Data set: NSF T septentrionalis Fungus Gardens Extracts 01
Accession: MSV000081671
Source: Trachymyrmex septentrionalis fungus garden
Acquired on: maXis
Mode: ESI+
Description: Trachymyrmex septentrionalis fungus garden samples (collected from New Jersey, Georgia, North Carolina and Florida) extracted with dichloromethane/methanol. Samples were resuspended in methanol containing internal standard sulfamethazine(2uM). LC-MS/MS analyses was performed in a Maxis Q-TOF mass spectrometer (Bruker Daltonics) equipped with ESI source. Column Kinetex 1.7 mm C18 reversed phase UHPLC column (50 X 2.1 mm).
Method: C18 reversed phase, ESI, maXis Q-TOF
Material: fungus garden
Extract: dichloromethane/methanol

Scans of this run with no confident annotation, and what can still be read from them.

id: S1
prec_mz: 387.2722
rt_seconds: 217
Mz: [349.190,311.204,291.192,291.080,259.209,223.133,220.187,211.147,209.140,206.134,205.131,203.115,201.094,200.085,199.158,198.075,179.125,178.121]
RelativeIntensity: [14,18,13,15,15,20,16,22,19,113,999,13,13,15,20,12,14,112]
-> Tentative composition C20H36N4NaO2+. This scan alone may not settle the call.

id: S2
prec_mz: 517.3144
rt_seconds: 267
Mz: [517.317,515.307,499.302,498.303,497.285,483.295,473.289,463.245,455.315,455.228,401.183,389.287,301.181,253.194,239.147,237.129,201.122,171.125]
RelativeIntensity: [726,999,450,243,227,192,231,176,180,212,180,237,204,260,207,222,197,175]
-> Precursor loses H2O to 499.302. Ion formula C30H45O7+; adduct and structure open. This scan alone may not settle the call. Some main peaks are unassigned, so the spectrum may be mixed.

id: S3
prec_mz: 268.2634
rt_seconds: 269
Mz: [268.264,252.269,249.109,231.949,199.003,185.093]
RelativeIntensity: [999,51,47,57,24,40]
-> Tentative composition C17H34NO+.
